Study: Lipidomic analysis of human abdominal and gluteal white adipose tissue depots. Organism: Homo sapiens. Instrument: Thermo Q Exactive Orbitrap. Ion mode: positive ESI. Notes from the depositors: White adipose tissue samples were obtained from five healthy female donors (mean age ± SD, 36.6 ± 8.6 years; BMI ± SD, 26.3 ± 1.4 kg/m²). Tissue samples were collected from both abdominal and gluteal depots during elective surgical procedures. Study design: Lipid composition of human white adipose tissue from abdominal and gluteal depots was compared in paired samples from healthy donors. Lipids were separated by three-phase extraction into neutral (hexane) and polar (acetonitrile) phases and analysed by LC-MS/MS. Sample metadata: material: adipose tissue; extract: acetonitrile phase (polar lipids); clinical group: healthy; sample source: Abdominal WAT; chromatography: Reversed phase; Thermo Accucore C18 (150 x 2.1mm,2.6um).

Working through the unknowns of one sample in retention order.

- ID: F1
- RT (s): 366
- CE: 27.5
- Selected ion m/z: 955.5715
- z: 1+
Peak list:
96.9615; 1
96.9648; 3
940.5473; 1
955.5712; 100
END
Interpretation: Ion formula probably C56H84KO10+. This ion alone may not settle the call.

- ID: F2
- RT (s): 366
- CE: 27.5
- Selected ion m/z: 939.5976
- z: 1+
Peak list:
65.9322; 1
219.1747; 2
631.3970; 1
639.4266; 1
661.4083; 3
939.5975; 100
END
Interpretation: Tentatively CC(C)(C)c1cc(CCC(=O)OCC(CO)(COC(=O)CCc2cc(C(C)(C)C)c(O)c(C(C)(C)C)c2)COC(=O)CCc2cc(C(C)(C)C)c(O)c(C(C)(C)C)c2)cc(C(C)(C)C)c1O (C56H84O10, [M+Na]+). Confidence 0.60.
Peaks: 219.1747: C15H23O+; 631.3970: C38H56NaO6+; 661.4083: C39H58NaO7+; 939.5975: precursor
Possible structures for C56H84O10 [M+Na]+ (probability): CC(C)(C)c1cc(CCC(=O)OCC(CO)(COC(=O)CCc2cc(C(C)(C)C)c(O)c(C(C)(C)C)c2)COC(=O)CCc2cc(C(C)(C)C)c(O)c(C(C)(C)C)c2)cc(C(C)(C)C)c1O 60%; something else 40%

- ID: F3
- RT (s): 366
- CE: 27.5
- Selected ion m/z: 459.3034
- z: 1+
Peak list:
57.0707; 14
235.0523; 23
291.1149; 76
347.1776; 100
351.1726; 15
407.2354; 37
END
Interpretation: Tentatively bis(2,4-ditert-butylphenyl) hydrogen phosphite, CC(C)(C)c1ccc(OP(O)Oc2ccc(C(C)(C)C)cc2C(C)(C)C)c(C(C)(C)C)c1 (C28H43O3P, [M+H]+). Likely class: Benzene and substituted derivatives. Confidence 0.60.
Peaks: 57.0707: C4H9+; 235.0523: C12H12O3P+; 291.1149: C16H20O3P+; 347.1776: C20H28O3P+
Possible structures for C28H43O3P [M+H]+ (probability): bis(2,4-ditert-butylphenyl) hydrogen phosphite, CC(C)(C)c1ccc(OP(O)Oc2ccc(C(C)(C)C)cc2C(C)(C)C)c(C(C)(C)C)c1 60%; something else 40%

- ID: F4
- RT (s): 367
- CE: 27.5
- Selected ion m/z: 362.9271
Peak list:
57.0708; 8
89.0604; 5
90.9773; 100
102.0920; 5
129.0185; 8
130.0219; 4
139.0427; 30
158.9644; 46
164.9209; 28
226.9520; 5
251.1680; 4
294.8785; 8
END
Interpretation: Reads as salt cluster ion (C5H5O10Na6+). Confidence 0.94. The spectrum may be mixed.

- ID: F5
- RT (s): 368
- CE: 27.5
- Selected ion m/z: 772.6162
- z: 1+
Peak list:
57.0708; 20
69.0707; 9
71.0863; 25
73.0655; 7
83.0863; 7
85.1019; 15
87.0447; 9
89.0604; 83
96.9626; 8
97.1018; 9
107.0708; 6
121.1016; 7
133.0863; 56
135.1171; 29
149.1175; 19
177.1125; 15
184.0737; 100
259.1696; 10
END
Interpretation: Fragments with one fitting formula: 149.1175 C7H17O3+, 135.1171 C10H15+, 133.0863 C6H13O3+, 121.1016 C9H13+, 107.0708 C4H11O3+, 97.1018 C7H13+, 89.0604 C4H9O2+, 87.0447 C4H7O2+, 85.1019 C6H13+, 73.0655 C4H9O+. Often a marker: 133.0863 (polyethylene glycol unit), 89.0604 (polyethylene glycol unit); isomers are possible.

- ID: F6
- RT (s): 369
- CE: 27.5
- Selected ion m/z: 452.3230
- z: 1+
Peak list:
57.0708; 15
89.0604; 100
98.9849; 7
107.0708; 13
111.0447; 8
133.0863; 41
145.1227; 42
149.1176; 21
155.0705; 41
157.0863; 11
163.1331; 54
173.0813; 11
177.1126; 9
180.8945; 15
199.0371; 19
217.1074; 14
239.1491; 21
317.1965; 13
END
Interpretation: Likely Bis[2-(2-butoxyethoxy)ethyl] hexandioate, CCCCOCCOCCOC(=O)CCCCC(=O)OCCOCCOCCCC (C22H42O8, [M+NH4]+). Confidence 0.71.
Peaks: 57.0708: C4H9+ (*CCCC); 89.0604: C4H9O2+; 107.0708: C4H11O3+; 111.0447: C6H7O2+; 133.0863: C6H13O3+; 145.1227: C8H17O2+ (*CCOCCOCCCC); 149.1176: C7H17O3+; 155.0705: C8H11O3+; 157.0863: C8H13O3+; 163.1331: C8H19O3+ (*OCCOCCOCCCC); 173.0813: C8H13O4+; 177.1126: C8H17O4+; 217.1074: C10H17O5+; 239.1491: C10H23O6+
Possible structures for C22H42O8 [M+NH4]+ (probability): Bis[2-(2-butoxyethoxy)ethyl] hexandioate, CCCCOCCOCCOC(=O)CCCCC(=O)OCCOCCOCCCC 71%; something else 29%

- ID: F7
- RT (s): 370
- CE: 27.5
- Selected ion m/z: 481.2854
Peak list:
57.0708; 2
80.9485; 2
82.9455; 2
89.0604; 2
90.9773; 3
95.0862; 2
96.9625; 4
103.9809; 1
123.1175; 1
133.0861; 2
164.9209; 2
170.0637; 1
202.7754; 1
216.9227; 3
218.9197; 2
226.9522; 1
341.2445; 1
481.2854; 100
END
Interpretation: Ion formula probably C28H43NaO3P+. This ion alone may not settle the call.

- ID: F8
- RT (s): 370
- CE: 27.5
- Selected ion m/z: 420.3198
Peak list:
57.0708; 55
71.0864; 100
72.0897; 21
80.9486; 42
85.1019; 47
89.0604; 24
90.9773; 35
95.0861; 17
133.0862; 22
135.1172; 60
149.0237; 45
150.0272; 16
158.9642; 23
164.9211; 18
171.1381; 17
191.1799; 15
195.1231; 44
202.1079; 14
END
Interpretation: Tentatively Diisononyl phthalate, CC(C)CCCCCCOC(=O)c1ccccc1C(=O)OCCCCCCC(C)C or a related isomer (C26H42O4, [M+H]+). Likely class: Benzene and substituted derivatives. What was isolated is the M+1 isotope of that ion. Confidence 0.52. The spectrum may be mixed.

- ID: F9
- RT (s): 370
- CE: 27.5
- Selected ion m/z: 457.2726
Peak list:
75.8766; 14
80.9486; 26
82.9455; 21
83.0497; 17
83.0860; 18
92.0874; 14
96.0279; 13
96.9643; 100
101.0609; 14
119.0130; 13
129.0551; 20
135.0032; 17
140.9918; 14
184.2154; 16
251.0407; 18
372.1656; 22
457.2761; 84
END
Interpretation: Fragments with one fitting formula: 129.0551 C6H9O3+, 83.0860 C6H11+, 83.0497 C5H7O+.

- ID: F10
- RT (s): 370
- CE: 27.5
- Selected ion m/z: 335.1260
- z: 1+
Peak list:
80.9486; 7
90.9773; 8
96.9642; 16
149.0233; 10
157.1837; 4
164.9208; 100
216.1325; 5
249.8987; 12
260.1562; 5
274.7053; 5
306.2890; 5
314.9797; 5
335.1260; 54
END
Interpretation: Ion formula C19H20NaO4+; adduct and structure open. This ion alone may not settle the call. Some main peaks are unassigned, so the spectrum may be mixed.

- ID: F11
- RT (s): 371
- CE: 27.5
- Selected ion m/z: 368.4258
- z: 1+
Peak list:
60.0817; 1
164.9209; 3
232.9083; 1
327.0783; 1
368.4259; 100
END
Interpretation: Ion formula probably C25H54N+.

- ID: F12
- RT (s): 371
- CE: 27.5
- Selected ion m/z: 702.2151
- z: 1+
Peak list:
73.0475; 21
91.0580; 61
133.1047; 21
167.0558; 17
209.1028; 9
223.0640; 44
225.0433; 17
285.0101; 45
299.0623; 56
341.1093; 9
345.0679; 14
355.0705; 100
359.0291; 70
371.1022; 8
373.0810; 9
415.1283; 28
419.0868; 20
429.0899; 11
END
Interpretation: Likely siloxane background ion. Confidence 0.95.

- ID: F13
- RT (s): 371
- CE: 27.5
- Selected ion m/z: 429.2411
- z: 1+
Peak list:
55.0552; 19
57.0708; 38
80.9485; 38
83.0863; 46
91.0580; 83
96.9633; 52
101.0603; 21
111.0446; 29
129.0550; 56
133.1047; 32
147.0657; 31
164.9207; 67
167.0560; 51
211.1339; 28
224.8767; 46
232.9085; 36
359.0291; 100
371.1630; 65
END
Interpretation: Reads as magnesium adduct ion (MgC14H37N4O9+). This scan alone may not settle the call. Confidence 0.74.

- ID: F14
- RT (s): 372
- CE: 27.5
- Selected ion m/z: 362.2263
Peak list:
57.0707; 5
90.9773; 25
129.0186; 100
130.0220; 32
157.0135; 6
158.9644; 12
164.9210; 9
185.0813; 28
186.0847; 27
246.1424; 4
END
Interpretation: Likely Tributyl citrate, CCCCOC(=O)CC(O)(CC(=O)OCCCC)C(=O)OCCCC (C18H32O7, [M+H]+). What was isolated is the M+1 isotope of that ion. Confidence 0.77.

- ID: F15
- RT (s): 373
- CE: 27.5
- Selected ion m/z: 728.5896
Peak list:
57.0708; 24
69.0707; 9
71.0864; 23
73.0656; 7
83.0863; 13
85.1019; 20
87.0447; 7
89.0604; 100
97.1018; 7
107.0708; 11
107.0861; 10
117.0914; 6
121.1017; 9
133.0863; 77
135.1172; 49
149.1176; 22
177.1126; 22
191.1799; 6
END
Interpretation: Tentatively CCCCCCCCCCCCCCCCCCOCCOCCOCCOCCOCCOCCOCCOCCOCCOCCO or a related isomer (C38H78O11, [M+NH4]+). Likely class: Organooxygen compounds. Confidence 0.65.
Peaks: 57.0708: C4H9+; 69.0707: C5H9+; 71.0864: C5H11+; 73.0656: C4H9O+; 83.0863: C6H11+; 85.1019: C6H13+; 87.0447: C4H7O2+; 97.1018: C7H13+; 107.0708: C4H11O3+; 107.0861: C8H11+; 117.0914: C6H13O2+; 121.1017: C9H13+; 135.1172: C10H15+; 149.1176: C7H17O3+; 191.1799: C14H23+
Possible structures for C38H78O11 [M+NH4]+ (probability): CCCCCCCCCCCCCCCCCCOCCOCCOCCOCCOCCOCCOCCOCCOCCOCCO 65%; something else 35%

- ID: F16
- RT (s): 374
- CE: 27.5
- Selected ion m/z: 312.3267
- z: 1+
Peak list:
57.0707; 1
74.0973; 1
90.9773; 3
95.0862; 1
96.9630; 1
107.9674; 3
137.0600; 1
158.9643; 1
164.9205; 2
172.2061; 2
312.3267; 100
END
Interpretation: Fragments with one fitting formula: 172.2061 C11H26N+, 95.0862 C7H11+. The spectrum may be mixed.

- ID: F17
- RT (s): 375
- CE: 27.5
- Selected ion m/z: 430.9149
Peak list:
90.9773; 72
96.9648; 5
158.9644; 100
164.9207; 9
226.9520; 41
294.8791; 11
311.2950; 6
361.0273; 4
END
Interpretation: Reads as salt cluster ion (C6H6O12Na7+). Confidence 0.84.

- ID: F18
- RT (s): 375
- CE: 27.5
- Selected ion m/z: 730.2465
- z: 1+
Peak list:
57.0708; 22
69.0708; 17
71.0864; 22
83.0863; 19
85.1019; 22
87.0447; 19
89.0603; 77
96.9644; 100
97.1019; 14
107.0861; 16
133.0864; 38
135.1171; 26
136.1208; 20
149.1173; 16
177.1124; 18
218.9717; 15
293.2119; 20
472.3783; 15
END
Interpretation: Fragments with one fitting formula: 149.1173 C7H17O3+, 135.1171 C10H15+, 133.0864 C6H13O3+, 107.0861 C8H11+, 97.1019 C7H13+, 89.0603 C4H9O2+, 87.0447 C4H7O2+, 85.1019 C6H13+. Often a marker: 133.0864 (polyethylene glycol unit), 89.0603 (polyethylene glycol unit); isomers are possible.

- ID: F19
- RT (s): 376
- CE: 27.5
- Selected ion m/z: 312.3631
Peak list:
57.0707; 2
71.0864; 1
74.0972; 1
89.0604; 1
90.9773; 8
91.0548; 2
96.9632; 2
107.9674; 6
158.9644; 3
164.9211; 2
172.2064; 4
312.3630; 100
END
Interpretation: Fragments with one fitting formula: 172.2064 C11H26N+, 91.0548 C7H7+, 89.0604 C4H9O2+. Often a marker: 91.0548 (benzyl or tropylium), 89.0604 (polyethylene glycol unit); isomers are possible. The spectrum may be mixed.

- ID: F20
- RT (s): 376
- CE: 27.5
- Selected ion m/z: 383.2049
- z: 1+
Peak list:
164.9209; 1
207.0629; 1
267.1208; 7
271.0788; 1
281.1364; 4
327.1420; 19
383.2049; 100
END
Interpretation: Likely Tributyl citrate, CCCCOC(=O)CC(O)(CC(=O)OCCCC)C(=O)OCCCC (C18H32O7, [M+Na]+). Likely class: Carboxylic acids and derivatives. Confidence 0.89.
Peaks: 207.0629: C9H12NaO4+; 267.1208: C12H20NaO5+; 271.0788: C10H16NaO7+; 281.1364: C13H22NaO5+; 327.1420: C14H24NaO7+ (C4H8 lost); 383.2049: precursor
Possible structures for C18H32O7 [M+Na]+ (probability): Tributyl citrate, CCCCOC(=O)CC(O)(CC(=O)OCCCC)C(=O)OCCCC 89%; tris(2-methylpropyl) 2-hydroxypropane-1,2,3-tricarboxylate, CC(C)COC(=O)CC(O)(CC(=O)OCC(C)C)C(=O)OCC(C)C 6%; something else 5%

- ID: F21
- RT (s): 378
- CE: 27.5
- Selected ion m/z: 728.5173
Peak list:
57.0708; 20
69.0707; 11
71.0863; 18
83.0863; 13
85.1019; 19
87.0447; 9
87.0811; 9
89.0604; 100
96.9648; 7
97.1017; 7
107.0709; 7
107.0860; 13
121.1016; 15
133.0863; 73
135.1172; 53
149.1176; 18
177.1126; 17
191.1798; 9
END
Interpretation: Ion formula probably C36H74NO13+. The call may need more than this one scan. Confidence 0.81. The spectrum may be mixed.
Peaks: 57.0708: C4H9+; 69.0707: C5H9+; 71.0863: C5H11+; 83.0863: C6H11+; 85.1019: C6H13+; 87.0447: C4H7O2+; 87.0811: C5H11O+; 89.0604: C4H9O2+; 97.1017: C7H13+; 107.0709: C4H11O3+; 107.0860: C8H11+; 121.1016: C9H13+; 133.0863: C6H13O3+; 135.1172: C10H15+; 149.1176: C7H17O3+; 177.1126: C8H17O4+; 191.1798: C14H23+
Possible structures for C36H70O13 [M+NH4]+ (probability): CCCCCCCCCC(=O)OCCOCCOCCOCCOCCOCCOCCOCCOCCOCCOC(=O)CCCCC 12%; CCCCC(CC)C(=O)OCCOCCOCCOCCOCCOCCOCCOCCOCCOCCOC(=O)C(CC)CCCC 8%; CCCCCCCC(=O)OCCOCCOCCOCCOCCOCCOCCOCCOCCOCCOC(=O)C(CC)CCCC 4%; something else 76%

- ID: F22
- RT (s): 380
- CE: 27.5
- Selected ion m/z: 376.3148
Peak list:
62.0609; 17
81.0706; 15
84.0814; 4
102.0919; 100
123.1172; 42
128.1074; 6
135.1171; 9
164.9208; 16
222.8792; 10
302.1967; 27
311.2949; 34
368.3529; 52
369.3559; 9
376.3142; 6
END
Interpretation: Fragments with one fitting formula: 135.1171 C10H15+, 128.1074 C7H14NO+, 123.1172 C9H15+, 102.0919 C5H12NO+, 81.0706 C6H9+.

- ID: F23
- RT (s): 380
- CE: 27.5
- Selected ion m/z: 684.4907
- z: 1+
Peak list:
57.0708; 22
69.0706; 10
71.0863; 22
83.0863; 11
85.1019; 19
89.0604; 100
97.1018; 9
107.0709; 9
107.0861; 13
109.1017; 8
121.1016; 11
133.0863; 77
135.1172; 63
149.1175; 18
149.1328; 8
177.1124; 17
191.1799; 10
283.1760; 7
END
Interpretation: Ion formula probably C34H70NO12+. Confidence 0.70.
Peaks: 57.0708: C4H9+; 69.0706: C5H9+; 71.0863: C5H11+; 83.0863: C6H11+; 85.1019: C6H13+; 89.0604: C4H9O2+; 97.1018: C7H13+; 107.0709: C4H11O3+; 107.0861: C8H11+; 109.1017: C8H13+; 121.1016: C9H13+; 133.0863: C6H13O3+; 135.1172: C10H15+; 149.1175: C7H17O3+; 149.1328: C11H17+; 177.1124: C8H17O4+; 191.1799: C14H23+; 283.1760: C12H27O7+
Possible structures for C34H66O12 [M+NH4]+ (probability): CC(C)CC(C)(C#CC(C)(CC(C)C)OCCOCCOCCOCCOCCO)OCCOCCOCCOCCOCCO 35%; something else 65%

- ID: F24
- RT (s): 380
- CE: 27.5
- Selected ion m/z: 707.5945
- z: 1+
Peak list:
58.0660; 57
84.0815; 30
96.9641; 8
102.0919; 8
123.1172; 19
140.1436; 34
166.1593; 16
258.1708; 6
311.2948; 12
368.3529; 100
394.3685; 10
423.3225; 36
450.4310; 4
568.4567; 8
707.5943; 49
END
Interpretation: Ion formula probably C42H79N2O6+. Confidence 0.61.
Peaks: 58.0660: C3H8N+; 84.0815: C5H10N+; 102.0919: C5H12NO+; 123.1172: C9H15+; 140.1436: C9H18N+; 166.1593: C11H20N+; 258.1708: C13H24NO4+; 311.2948: C20H39O2+; 368.3529: C23H46NO2+; 394.3685: C25H48NO2+; 423.3225: C24H43N2O4+; 450.4310: C29H56NO2+; 568.4567: C33H62NO6+; 707.5943: precursor
Possible structures for C42H78N2O6 [M+H]+ (probability): CCCCCCCCCCCCCCCCCC(=O)OCCN1C(C)(C)CC(OC(=O)CCC(=O)OC2CC(C)(C)NC(C)(C)C2)CC1(C)C (in silico) 12%; something else 88%

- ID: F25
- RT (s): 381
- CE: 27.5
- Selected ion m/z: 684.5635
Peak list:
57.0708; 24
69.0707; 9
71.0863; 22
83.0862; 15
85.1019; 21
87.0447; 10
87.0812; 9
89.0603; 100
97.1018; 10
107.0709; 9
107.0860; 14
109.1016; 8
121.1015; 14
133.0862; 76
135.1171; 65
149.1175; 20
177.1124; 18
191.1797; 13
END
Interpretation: Tentatively CCCCCCCCCCCCCCCCCCOCCOCCOCCOCCOCCOCCOCCOCCOCCO or a related isomer (C36H74O10, [M+NH4]+). Confidence 0.52. The spectrum may be mixed.
Peaks: 57.0708: C4H9+; 69.0707: C5H9+; 71.0863: C5H11+; 83.0862: C6H11+; 85.1019: C6H13+; 87.0447: C4H7O2+; 87.0812: C5H11O+; 97.1018: C7H13+; 107.0709: C4H11O3+; 107.0860: C8H11+; 109.1016: C8H13+; 121.1015: C9H13+; 135.1171: C10H15+; 149.1175: C7H17O3+; 191.1797: C14H23+
Possible structures for C36H74O10 [M+NH4]+ (probability): CCCCCCCCCCCCCCCCCCOCCOCCOCCOCCOCCOCCOCCOCCOCCO 35%; CCCCCCCCCCCCCCCCOCC(C)OCC(C)OCCOCCOCCOCCOCCOCCOCCO 14%; something else 51%
